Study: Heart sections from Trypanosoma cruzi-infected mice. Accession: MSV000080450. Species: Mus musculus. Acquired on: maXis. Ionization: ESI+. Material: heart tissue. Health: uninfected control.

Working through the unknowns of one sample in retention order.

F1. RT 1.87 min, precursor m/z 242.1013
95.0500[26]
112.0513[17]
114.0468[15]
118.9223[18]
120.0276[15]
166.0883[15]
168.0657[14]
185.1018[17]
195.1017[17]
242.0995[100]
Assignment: Composition C9H17NNaO5+; not identified further. This ion alone may not settle the call.

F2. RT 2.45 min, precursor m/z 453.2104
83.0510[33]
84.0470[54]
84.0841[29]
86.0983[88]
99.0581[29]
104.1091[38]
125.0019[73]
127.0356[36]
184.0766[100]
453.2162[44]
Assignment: By mass alone: 104.1091 C5H14NO+, 99.0581 C4H7N2O+, 86.0983 C5H12N+, 84.0470 C4H6NO+. Often a marker: 104.1091 (choline), 86.0983 (leucine or isoleucine immonium), 84.0470 (glutamate or glutamine fragment); isomers are possible.

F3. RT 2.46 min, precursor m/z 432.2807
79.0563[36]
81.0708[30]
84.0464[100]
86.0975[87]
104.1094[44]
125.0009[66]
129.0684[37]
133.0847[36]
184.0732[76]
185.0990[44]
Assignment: By mass alone: 104.1094 C5H14NO+, 86.0975 C5H12N+, 84.0464 C4H6NO+, 79.0563 C6H7+. Often a marker: 104.1094 (choline), 84.0464 (glutamate or glutamine fragment); isomers are possible.

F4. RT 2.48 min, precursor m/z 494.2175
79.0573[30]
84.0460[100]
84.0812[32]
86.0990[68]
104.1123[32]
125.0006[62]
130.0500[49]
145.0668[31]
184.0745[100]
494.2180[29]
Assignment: By mass alone: 86.0990 C5H12N+, 84.0812 C5H10N+, 84.0460 C4H6NO+. Often a marker: 84.0812 (lysine or pipecolate immonium), 84.0460 (glutamate or glutamine fragment); isomers are possible.

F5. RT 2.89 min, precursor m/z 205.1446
81.0718[12] = C6H9+
87.0465[100] = C4H7O2+
87.9836[4]
105.0712[11] = C8H9+
109.0671[11] = C7H9O+
119.0073[8]
145.1072[16]
Assignment: Best ion formula, uncertain: C10H21O4+. Confidence 0.71.

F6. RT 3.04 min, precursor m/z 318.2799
81.0709[9] = C6H9+
91.0560[100] = C7H7+
93.0732[12]
95.0866[24] = C7H11+
105.0494[6]
105.0721[16] = C8H9+
175.1503[6] = C13H19+
183.1769[30] = C12H23O+
209.1512[15]
218.1928[7] = C15H24N+
Assignment: Best ion formula, uncertain: C21H36NO+. Confidence 0.53.

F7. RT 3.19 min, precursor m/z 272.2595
83.0908[13]
97.1024[8] = C7H13+
119.0863[10] = C9H11+
134.0756[12]
147.0432[8]
195.0761[8]
196.0381[8]
226.2536[100] = C15H32N+
240.0620[11]
254.0729[8]
Assignment: Best ion formula, uncertain: C16H34NO2+. Confidence 0.75.
Chance of each structure for C16H33NO2 [M+H]+: 2-(hexylamino)decanoic acid, CCCCCCCCC(NCCCCCC)C(=O)O (10%); none of these (90%)

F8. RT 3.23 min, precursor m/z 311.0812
79.0575[24]
81.0359[28] = C5H5O+
91.0579[24] = C4H11S+
92.0508[65] = C6H6N+ from *c1ccc(N)cc1
93.0710[37] = C7H9+
108.0469[94] = C6H6NO+
121.1006[32] = C9H13+
156.0790[100] = C6H10N3O2+ from *Nc1cc(OC)nc(OC)n1
295.2321[21]
311.0809[35] = precursor
Assignment: Likely Sulfadimethoxine, COc1cc(NS(=O)(=O)c2ccc(N)cc2)nc(OC)n1 (C12H14N4O4S, [M+H]+). Confidence 0.78.
Chance of each structure for C12H14N4O4S [M+H]+: Sulfadimethoxine, COc1cc(NS(=O)(=O)c2ccc(N)cc2)nc(OC)n1 (78%); sulphamoprine, COc1cc(OC)nc(NS(=O)(=O)c2ccc(N)cc2)n1 (13%); Sulfadoxine, COc1ncnc(NS(=O)(=O)c2ccc(N)cc2)c1OC (4%); none of these (5%)
